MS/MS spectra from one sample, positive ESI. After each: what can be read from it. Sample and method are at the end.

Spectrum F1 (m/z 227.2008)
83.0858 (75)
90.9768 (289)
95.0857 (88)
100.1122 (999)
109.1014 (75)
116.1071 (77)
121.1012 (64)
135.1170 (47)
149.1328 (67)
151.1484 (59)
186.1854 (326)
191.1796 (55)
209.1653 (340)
Composition C14H27O2+; not identified further. This scan alone may not settle the call. Much of the strong signal is not assigned to this ion. Observed at 589 s.

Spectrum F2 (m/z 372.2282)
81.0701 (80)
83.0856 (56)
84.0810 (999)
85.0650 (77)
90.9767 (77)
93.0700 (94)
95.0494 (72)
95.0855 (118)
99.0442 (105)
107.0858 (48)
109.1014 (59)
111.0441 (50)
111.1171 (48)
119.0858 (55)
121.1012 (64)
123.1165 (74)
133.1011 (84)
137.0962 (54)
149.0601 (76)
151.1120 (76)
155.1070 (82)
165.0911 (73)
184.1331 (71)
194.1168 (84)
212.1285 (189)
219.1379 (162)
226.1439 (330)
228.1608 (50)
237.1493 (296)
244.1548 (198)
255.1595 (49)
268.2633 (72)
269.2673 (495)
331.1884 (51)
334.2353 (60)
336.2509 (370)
Ion formula probably C21H30N3O3+. Observed at 591 s.
Peak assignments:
81.0701 = C6H9+
83.0856 = C6H11+
84.0810 = C5H10N+
85.0650 = C5H9O+
93.0700 = C7H9+
95.0494 = C6H7O+
95.0855 = C7H11+
99.0442 = C5H7O2+
107.0858 = C8H11+
109.1014 = C8H13+
111.0441 = C6H7O2+
111.1171 = C8H15+
119.0858 = C9H11+
121.1012 = C9H13+
123.1165 = C9H15+
133.1011 = C10H13+
137.0962 = C9H13O+
149.0601 = C9H9O2+
151.1120 = C10H15O+
155.1070 = C9H15O2+
165.0911 = C10H13O2+
184.1331 = C10H18NO2+
194.1168 = C11H16NO2+
212.1285 = C11H18NO3+
219.1379 = C14H19O2+
226.1439 = C12H20NO3+
237.1493 = C14H21O3+

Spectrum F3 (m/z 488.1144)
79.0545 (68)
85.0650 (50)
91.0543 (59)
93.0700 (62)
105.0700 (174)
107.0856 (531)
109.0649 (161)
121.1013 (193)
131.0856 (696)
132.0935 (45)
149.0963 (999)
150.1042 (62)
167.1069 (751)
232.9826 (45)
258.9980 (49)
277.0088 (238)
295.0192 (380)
Candidate ion formulas, none certain: C18H22N3O13+, score 0.61; C27H19FNO7+, score 0.13. If right, neutral C18H21N3O13, [M+H]+. Under C18H22N3O13+: peaks explained: 295.0192 C11H7N2O8+, 167.1069 C10H15O2+, 149.0963 C10H13O+, 131.0856 C10H11+, 121.1013 C9H13+, 109.0649 C7H9O+, 107.0856 C8H11+, 105.0700 C8H9+, 93.0700 C7H9+, 91.0543 C7H7+, 85.0650 C5H9O+, 79.0545 C6H7+. Observed at 591 s.

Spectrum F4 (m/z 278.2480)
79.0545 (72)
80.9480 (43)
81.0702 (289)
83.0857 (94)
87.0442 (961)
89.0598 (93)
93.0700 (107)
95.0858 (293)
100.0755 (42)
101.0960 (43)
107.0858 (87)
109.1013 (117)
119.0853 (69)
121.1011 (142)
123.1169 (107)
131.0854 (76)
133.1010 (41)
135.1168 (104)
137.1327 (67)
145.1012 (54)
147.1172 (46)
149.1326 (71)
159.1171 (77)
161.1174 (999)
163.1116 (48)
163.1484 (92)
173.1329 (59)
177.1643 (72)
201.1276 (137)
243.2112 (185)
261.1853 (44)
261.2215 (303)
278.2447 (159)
Ion formula probably C18H32NO+. Much of the strong signal is not assigned to this ion. Observed at 592 s.

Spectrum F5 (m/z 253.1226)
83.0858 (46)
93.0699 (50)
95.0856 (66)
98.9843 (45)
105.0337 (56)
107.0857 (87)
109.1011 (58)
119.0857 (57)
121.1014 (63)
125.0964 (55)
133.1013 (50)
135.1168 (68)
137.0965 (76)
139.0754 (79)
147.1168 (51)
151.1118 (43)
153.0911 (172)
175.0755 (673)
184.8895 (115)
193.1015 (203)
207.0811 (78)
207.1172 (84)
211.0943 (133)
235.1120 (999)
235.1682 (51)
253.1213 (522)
Composition C17H17O2+; not identified further. This scan alone may not settle the call. Observed at 593 s.
Peak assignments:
83.0858 = C6H11+
93.0699 = C7H9+
95.0856 = C7H11+
105.0337 = C7H5O+
107.0857 = C8H11+
119.0857 = C9H11+
121.1014 = C9H13+
133.1013 = C10H13+
137.0965 = C9H13O+
139.0754 = C8H11O2+
153.0911 = C9H13O2+
175.0755 = C11H11O2+ (loss of C6H6)
193.1015 = C15H13+ (loss of C2H4O2)
207.0811 = C15H11O+ (loss of C2H6O)
207.1172 = C16H15+ (loss of CH2O2)
235.1120 = C17H15O+ (loss of H2O)
253.1213 = precursor

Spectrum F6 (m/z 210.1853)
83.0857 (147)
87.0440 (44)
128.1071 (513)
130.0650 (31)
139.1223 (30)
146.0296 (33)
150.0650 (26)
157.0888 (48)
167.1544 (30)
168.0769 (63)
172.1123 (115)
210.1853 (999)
Ion C13H24NO+, likely [M+H]+ of C13H23NO; structure open. This scan alone may not settle the call. Observed at 593 s.
Peak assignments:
83.0857 = C6H11+
128.1071 = C7H14NO+ (loss of C6H10)
210.1853 = precursor

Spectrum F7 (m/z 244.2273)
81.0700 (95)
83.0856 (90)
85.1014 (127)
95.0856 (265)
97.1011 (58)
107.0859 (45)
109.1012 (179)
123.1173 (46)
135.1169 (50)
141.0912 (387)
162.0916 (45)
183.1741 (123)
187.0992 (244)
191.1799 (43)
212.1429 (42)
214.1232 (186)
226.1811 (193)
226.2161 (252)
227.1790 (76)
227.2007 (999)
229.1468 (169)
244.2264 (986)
[M+H]+ of C14H29NO2; a weak lead is N-lauroylethanolamine, CCCCCCCCCCCC(=O)NCCO or something close to it. Observed at 594 s.
Peak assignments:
81.0700 = C6H9+
83.0856 = C6H11+
85.1014 = C6H13+
95.0856 = C7H11+
97.1011 = C7H13+
107.0859 = C8H11+
109.1012 = C8H13+
123.1173 = C9H15+
183.1741 = C12H23O+ (loss of C2H7NO)
191.1799 = C14H23+ (loss of 2 H2O + NH3)
226.2161 = C14H28NO+ (loss of H2O)
227.2007 = C14H27O2+ (loss of NH3)
244.2264 = precursor

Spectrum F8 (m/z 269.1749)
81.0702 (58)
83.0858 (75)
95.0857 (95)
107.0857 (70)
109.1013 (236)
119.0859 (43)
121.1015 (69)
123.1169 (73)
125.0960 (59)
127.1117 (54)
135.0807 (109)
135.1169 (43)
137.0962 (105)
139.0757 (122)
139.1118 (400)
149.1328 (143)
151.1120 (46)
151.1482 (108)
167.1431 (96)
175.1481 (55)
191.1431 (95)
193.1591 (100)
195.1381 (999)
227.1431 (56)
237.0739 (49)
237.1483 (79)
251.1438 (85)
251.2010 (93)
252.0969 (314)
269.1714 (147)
Ion C15H25O4+, likely [M+H]+ of C15H24O4; structure open. Observed at 594 s.
Peak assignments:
81.0702 = C6H9+
83.0858 = C6H11+
95.0857 = C7H11+
107.0857 = C8H11+
109.1013 = C8H13+
119.0859 = C9H11+
121.1015 = C9H13+
123.1169 = C9H15+
125.0960 = C8H13O+
127.1117 = C8H15O+
135.0807 = C9H11O+
135.1169 = C10H15+
137.0962 = C9H13O+
139.0757 = C8H11O2+
139.1118 = C9H15O+
149.1328 = C11H17+
151.1120 = C10H15O+
151.1482 = C11H19+
167.1431 = C11H19O+
175.1481 = C13H19+ (loss of C2H6O4)
191.1431 = C13H19O+ (loss of C2H6O3)
193.1591 = C13H21O+ (loss of C2H4O3)
195.1381 = C12H19O2+ (loss of C3H6O2)
237.1483 = C14H21O3+ (loss of CH4O)

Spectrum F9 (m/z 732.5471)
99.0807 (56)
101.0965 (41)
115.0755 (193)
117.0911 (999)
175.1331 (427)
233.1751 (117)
[M+NH4]+ of C36H74O13, probably PPG (12), CC(O)COC(C)COC(C)COC(C)COC(C)COC(C)COC(C)COC(C)COC(C)COC(C)COC(C)COC(C)CO. Observed at 595 s.
Peak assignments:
99.0807 = C6H11O+
101.0965 = C6H13O+
115.0755 = C6H11O2+
117.0911 = C6H13O2+
175.1331 = C9H19O3+
233.1751 = C12H25O4+
Candidates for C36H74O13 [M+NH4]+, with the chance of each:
0.89 PPG (12), CC(O)COC(C)COC(C)COC(C)COC(C)COC(C)COC(C)COC(C)COC(C)COC(C)COC(C)COC(C)CO
0.11 other

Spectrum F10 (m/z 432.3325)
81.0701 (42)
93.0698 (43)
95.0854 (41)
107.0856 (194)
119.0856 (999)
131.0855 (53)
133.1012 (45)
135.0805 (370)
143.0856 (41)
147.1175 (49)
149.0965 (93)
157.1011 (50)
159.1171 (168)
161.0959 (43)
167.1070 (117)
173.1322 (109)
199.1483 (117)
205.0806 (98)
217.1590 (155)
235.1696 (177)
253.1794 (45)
Ion formula probably C23H46NO6+. This spectrum alone may not be enough to confirm it. Observed at 596 s.
Peak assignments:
81.0701 = C6H9+
93.0698 = C7H9+
95.0854 = C7H11+
107.0856 = C8H11+
119.0856 = C9H11+
131.0855 = C10H11+
133.1012 = C10H13+
135.0805 = C9H11O+
143.0856 = C11H11+
147.1175 = C11H15+
149.0965 = C10H13O+
157.1011 = C12H13+
159.1171 = C12H15+
161.0959 = C11H13O+
167.1070 = C10H15O2+
173.1322 = C13H17+
199.1483 = C15H19+
217.1590 = C15H21O+
235.1696 = C15H23O2+
Candidates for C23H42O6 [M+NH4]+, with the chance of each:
0.11 CCCCCCCCC(=O)OCC(C)(C)COC(=O)CCCCCCCC(=O)O (in silico)
0.89 other

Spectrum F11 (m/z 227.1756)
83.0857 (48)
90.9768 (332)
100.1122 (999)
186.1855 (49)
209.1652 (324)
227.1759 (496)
[M+H]+ of C12H22N2O2; best candidate, uncertain: 1,8-diazacyclotetradecane-2,7-dione, O=C1CCCCC(=O)NCCCCCCN1. Observed at 596 s.
Peak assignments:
83.0857 = C6H11+
100.1122 = C6H14N+
209.1652 = C12H21N2O+ (loss of H2O)
227.1759 = precursor
Candidates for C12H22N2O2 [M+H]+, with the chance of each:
0.64 1,8-diazacyclotetradecane-2,7-dione, O=C1CCCCC(=O)NCCCCCCN1
0.36 other

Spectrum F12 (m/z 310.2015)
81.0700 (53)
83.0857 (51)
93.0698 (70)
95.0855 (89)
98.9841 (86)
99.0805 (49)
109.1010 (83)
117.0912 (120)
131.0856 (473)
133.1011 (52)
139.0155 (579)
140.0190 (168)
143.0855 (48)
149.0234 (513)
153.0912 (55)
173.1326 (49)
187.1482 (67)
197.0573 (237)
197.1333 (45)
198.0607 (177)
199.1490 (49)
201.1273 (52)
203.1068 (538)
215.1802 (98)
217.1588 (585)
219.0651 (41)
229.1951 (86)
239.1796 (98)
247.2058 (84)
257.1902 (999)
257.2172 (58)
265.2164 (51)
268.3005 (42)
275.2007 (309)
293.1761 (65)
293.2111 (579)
Ion C17H28NO4+, likely [M+NH4]+ of C17H24O4; structure open. Much of the strong signal is not assigned to this ion. Observed at 597 s.

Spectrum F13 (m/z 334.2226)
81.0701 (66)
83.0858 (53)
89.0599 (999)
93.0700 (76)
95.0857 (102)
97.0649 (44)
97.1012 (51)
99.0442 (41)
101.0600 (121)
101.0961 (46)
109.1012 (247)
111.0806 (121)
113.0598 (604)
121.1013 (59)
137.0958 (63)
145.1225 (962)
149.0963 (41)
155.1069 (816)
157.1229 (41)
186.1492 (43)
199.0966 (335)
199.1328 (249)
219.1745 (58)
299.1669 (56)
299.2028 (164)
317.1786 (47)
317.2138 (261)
Ion C16H32NO6+, likely [M+NH4]+ of C16H28O6; structure open. Observed at 598 s.
Peak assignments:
81.0701 = C6H9+
83.0858 = C6H11+
89.0599 = C4H9O2+
93.0700 = C7H9+
95.0857 = C7H11+
97.0649 = C6H9O+
97.1012 = C7H13+
99.0442 = C5H7O2+
101.0600 = C5H9O2+
101.0961 = C6H13O+
109.1012 = C8H13+
111.0806 = C7H11O+
113.0598 = C6H9O2+
121.1013 = C9H13+
137.0958 = C9H13O+
145.1225 = C8H17O2+
149.0963 = C10H13O+
155.1069 = C9H15O2+
157.1229 = C9H17O2+
186.1492 = C10H20NO2+
199.1328 = C11H19O3+
219.1745 = C15H23O+

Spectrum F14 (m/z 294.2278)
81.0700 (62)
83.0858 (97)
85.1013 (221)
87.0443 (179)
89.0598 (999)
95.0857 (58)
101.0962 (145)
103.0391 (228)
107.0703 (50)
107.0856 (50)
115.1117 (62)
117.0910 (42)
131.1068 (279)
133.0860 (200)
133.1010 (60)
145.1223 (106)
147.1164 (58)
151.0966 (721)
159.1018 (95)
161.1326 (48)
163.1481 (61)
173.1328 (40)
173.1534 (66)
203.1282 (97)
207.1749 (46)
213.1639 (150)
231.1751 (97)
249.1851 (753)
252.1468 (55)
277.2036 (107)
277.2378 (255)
Ion formula probably C14H32NO5+. Observed at 598 s.
Peak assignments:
81.0700 = C6H9+
83.0858 = C6H11+
85.1013 = C6H13+
87.0443 = C4H7O2+
89.0598 = C4H9O2+
95.0857 = C7H11+
101.0962 = C6H13O+
103.0391 = C4H7O3+
107.0703 = C4H11O3+
107.0856 = C8H11+
115.1117 = C7H15O+
117.0910 = C6H13O2+
131.1068 = C7H15O2+
133.0860 = C6H13O3+
133.1010 = C10H13+
145.1223 = C8H17O2+
147.1164 = C11H15+
151.0966 = C6H15O4+
159.1018 = C8H15O3+
161.1326 = C12H17+
163.1481 = C12H19+
173.1534 = C10H21O2+

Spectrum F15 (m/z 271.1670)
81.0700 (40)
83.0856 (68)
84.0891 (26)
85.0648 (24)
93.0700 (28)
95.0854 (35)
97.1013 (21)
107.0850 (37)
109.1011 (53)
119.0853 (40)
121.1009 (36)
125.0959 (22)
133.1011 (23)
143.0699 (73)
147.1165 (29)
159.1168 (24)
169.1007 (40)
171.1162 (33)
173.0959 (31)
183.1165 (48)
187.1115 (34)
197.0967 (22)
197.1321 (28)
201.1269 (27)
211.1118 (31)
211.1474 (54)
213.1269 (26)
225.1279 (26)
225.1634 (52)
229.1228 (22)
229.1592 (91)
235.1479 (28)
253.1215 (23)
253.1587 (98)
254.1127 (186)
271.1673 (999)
Ion C16H24NaO2+, likely [M+Na]+ of C16H24O2; structure open. This scan alone may not settle the call. Observed at 600 s.
Peak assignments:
81.0700 = C6H9+
83.0856 = C6H11+
85.0648 = C5H9O+
93.0700 = C7H9+
95.0854 = C7H11+
97.1013 = C7H13+
107.0850 = C8H11+
109.1011 = C8H13+
119.0853 = C9H11+
121.1009 = C9H13+
125.0959 = C8H13O+
133.1011 = C10H13+
147.1165 = C11H15+
159.1168 = C12H15+
169.1007 = C13H13+
171.1162 = C13H15+
173.0959 = C12H13O+ (loss of C4H11NaO)
183.1165 = C14H15+ (loss of C2H9NaO2)
187.1115 = C13H15O+ (loss of C3H9NaO)
197.1321 = C15H17+ (loss of CH7NaO2)
201.1269 = C14H17O+ (loss of C2H7NaO)
211.1474 = C16H19+ (loss of H5NaO2)
229.1592 = C16H21O+ (loss of H3NaO)
271.1673 = precursor

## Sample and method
Source given for the study: environmental samples
Instrument: Q Exactive
This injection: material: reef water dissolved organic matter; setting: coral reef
Study: Moorea2021 Diel PearlJam Recharge
Keywords: Coral reefs, DOM
Repository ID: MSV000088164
